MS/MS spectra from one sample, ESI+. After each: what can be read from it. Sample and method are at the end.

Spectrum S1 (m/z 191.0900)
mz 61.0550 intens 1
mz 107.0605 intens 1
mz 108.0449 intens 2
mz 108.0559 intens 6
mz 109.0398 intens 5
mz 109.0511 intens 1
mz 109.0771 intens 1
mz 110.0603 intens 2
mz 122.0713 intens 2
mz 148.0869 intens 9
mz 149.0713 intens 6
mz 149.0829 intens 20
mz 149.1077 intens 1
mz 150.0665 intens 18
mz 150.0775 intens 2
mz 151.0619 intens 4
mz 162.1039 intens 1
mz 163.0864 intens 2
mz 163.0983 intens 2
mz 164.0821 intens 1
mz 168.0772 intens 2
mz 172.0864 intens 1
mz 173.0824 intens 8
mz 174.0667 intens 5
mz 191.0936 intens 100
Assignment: Small ions: 122.0713 C6H8N3+, 110.0603 C6H8NO+, 109.0398 C5H5N2O+, 108.0559 C5H6N3+, 108.0449 C6H6NO+, 107.0605 C6H7N2+. RT 702 s.

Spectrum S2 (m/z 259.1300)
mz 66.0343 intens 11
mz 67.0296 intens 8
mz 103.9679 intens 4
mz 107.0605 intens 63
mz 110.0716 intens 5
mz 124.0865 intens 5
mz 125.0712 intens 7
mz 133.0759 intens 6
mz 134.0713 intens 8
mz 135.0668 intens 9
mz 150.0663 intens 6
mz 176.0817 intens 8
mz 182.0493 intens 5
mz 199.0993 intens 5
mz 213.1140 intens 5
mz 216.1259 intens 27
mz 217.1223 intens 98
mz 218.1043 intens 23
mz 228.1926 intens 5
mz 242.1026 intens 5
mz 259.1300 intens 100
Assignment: Likely formula C12H14N6O ([M+H]+, ion C12H15N6O+). This scan alone may not settle the call. RT 704 s.
Peak formulas, by exact mass: 259.1300 = C12H15N6O+ (precursor); 218.1043 = C10H12N5O+; 216.1259 = C11H14N5+; 176.0817 = C9H10N3O+; 150.0663 = C7H8N3O+; 135.0668 = C6H7N4+; 134.0713 = C7H8N3+; 133.0759 = C8H9N2+; 125.0712 = C6H9N2O+; 124.0865 = C6H10N3+; 110.0716 = C5H8N3+; 107.0605 = C6H7N2+; 67.0296 = C3H3N2+; 66.0343 = C4H4N+

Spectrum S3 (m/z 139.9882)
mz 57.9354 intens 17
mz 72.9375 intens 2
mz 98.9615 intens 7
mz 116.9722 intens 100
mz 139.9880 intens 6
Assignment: Reads as inorganic or metal-containing ion. RT 684 s.

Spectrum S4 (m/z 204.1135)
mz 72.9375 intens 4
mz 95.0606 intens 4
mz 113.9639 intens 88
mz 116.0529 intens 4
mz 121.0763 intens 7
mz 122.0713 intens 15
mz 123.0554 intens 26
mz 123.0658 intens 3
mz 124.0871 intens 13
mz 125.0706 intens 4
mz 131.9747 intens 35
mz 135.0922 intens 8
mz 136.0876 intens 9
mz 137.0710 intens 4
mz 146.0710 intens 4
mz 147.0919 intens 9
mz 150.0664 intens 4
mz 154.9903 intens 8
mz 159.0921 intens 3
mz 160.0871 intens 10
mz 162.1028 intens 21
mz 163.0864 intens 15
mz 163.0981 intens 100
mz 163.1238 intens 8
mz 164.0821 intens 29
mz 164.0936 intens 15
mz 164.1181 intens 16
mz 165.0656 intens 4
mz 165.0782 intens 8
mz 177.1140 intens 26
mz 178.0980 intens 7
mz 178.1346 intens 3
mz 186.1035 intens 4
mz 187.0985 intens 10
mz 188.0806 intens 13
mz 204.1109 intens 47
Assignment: Tentative composition C11H14N3O+. The call may need more than this one scan. RT 704 s.

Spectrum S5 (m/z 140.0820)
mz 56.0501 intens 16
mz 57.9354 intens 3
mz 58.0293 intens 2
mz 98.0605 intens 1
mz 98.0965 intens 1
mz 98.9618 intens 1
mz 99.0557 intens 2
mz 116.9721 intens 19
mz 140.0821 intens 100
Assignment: Likely formula C6H9N3O ([M+H]+, ion C6H10N3O+). RT 703 s.

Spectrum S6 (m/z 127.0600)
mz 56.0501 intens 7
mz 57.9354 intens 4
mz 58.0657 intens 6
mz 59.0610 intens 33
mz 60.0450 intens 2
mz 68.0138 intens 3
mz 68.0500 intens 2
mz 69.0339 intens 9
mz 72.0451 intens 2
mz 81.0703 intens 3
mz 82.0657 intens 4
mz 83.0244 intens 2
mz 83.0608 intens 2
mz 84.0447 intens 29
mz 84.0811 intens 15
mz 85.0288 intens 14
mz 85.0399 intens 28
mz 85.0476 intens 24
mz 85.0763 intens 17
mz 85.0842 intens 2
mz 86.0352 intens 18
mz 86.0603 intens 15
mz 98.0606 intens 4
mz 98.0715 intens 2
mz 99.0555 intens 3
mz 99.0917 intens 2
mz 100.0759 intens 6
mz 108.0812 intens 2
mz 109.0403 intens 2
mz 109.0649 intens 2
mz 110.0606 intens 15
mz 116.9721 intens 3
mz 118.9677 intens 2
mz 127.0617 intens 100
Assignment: Composition C4H7N4O+; not identified further. RT 704 s.

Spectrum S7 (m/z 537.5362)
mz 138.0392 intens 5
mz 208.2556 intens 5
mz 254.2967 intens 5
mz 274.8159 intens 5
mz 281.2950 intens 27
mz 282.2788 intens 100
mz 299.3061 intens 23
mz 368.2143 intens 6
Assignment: [M+H]+ of C34H68N2O2; probably N-[2-(hexadecanoylamino)ethyl]hexadecanamide, CCCCCCCCCCCCCCCC(=O)NCCNC(=O)CCCCCCCCCCCCCCC or a near isomer. RT 697 s.
Chance of each structure for C34H68N2O2 [M+H]+: N-[2-(hexadecanoylamino)ethyl]hexadecanamide, CCCCCCCCCCCCCCCC(=O)NCCNC(=O)CCCCCCCCCCCCCCC (72%); 2-hexyl-N-[2-(2-hexyldecanoylamino)ethyl]decanamide, CCCCCCCCC(CCCCCC)C(=O)NCCNC(=O)C(CCCCCC)CCCCCCCC (4%); not listed (24%)
Peak formulas, by exact mass: 299.3061 = C18H39N2O+; 282.2788 = C18H36NO+; 281.2950 = C18H37N2+

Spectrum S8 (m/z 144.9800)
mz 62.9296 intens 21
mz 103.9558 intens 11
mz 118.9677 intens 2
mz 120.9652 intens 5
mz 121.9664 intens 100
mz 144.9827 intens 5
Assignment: Reads as inorganic or metal-containing ion. This scan alone may not settle the call. RT 683 s.

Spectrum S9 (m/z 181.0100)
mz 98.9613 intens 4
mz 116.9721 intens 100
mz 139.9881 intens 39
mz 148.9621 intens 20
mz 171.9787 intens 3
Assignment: Reads as inorganic or metal-containing ion. RT 700 s.

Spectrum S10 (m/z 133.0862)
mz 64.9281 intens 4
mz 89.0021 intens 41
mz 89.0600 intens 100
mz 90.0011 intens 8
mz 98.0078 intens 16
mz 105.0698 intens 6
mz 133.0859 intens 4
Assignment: Likely Paraldehyde, CC1OC(C)OC(C)O1 (C6H12O3, [M+H]+). RT 701 s.
Chance of each structure for C6H12O3 [M+H]+: Paraldehyde, CC1OC(C)OC(C)O1 (71%); 9-Crown-3, C1COCCOCCO1 (8%); not listed (21%)
Peak formulas, by exact mass: 133.0859 = C6H13O3+ (precursor); 89.0600 = C4H9O2+

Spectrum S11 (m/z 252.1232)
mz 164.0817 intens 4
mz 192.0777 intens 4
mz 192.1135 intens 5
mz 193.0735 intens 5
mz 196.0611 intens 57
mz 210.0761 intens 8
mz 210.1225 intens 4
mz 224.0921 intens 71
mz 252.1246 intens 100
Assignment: Precursor loses C2H4 to 224.0921, C3H6 to 210.0761, C4H8 to 196.0611. Candidate ion formulas, none certain: C13H18NO4+ (79% of fragment height). Under C13H18NO4+: fragment formulas: 224.0921 C11H14NO4+, 210.0761 C10H12NO4+, 196.0611 C9H10NO4+. RT 705 s.

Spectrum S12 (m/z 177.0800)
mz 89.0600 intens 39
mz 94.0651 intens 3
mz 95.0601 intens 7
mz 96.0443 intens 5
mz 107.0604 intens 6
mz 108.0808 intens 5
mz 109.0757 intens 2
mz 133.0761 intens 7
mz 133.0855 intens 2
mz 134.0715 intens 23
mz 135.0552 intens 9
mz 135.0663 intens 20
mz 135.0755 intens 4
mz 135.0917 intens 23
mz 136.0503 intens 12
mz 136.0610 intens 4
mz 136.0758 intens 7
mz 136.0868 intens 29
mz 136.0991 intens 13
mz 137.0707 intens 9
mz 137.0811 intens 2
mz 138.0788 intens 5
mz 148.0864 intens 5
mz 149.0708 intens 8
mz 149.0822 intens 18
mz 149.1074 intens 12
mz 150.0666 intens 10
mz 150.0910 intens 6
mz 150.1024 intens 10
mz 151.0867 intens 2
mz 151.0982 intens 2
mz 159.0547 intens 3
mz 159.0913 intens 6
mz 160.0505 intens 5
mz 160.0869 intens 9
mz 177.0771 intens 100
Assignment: Tentative composition C8H9N4O+. RT 703 s.

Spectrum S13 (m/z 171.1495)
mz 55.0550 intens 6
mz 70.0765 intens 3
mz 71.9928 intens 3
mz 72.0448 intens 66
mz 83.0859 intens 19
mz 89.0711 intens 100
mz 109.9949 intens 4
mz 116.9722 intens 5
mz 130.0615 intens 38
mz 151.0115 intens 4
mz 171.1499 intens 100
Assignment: Likely formula C9H18N2O ([M+H]+, ion C9H19N2O+). RT 702 s.
Chance of each structure for C9H18N2O [M+H]+: 3-Cyclohexyl-1,1-dimethylurea, CN(C)C(=O)NC1CCCCC1 (22%); not listed (78%)
Peak formulas, by exact mass: 171.1499 = C9H19N2O+ (precursor); 89.0711 = C3H9N2O+; 83.0859 = C6H11+; 72.0448 = C3H6NO+; 55.0550 = C4H7+

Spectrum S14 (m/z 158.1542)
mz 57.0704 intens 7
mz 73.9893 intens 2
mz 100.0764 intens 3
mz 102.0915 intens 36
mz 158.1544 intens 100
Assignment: Tentatively N,N-dibutylformamide, CCCCN(C=O)CCCC (C9H19NO, [M+H]+). RT 702 s.
Chance of each structure for C9H19NO [M+H]+: N,N-dibutylformamide, CCCCN(C=O)CCCC (51%); N-tert-butyl-2,2-dimethylpropanamide, CC(C)(C)NC(=O)C(C)(C)C (7%); not listed (42%)
Peak formulas, by exact mass: 158.1544 = C9H20NO+ (precursor); 102.0915 = C5H12NO+; 100.0764 = C5H10NO+; 57.0704 = C4H9+

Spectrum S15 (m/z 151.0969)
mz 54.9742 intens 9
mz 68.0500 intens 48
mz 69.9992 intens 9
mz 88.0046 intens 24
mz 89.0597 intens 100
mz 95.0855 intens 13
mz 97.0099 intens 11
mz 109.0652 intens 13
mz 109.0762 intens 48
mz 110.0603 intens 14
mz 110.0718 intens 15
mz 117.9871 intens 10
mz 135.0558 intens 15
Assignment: Likely Triethylene glycol, OCCOCCOCCO (C6H14O4, [M+H]+). RT 701 s.

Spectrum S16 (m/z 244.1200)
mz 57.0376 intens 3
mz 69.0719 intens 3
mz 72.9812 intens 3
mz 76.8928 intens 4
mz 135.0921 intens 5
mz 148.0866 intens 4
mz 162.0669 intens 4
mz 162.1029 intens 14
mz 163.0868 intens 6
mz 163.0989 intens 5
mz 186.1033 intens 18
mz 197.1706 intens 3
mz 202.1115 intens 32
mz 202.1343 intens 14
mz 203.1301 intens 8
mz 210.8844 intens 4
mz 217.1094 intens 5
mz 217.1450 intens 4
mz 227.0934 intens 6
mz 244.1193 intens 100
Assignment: Tentative composition C12H14N5O+. RT 705 s.

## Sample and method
Sample origin: Homo sapiens
Acquired on: Q Exactive
Preparation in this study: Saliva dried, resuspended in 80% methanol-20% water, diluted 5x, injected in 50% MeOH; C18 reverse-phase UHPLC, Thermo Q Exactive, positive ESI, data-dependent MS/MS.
Material: saliva
Time: 16:00 h
Extract: 80% methanol
Dataset: SEED - Saliva Dataset
Tags: saliva, human, SEED
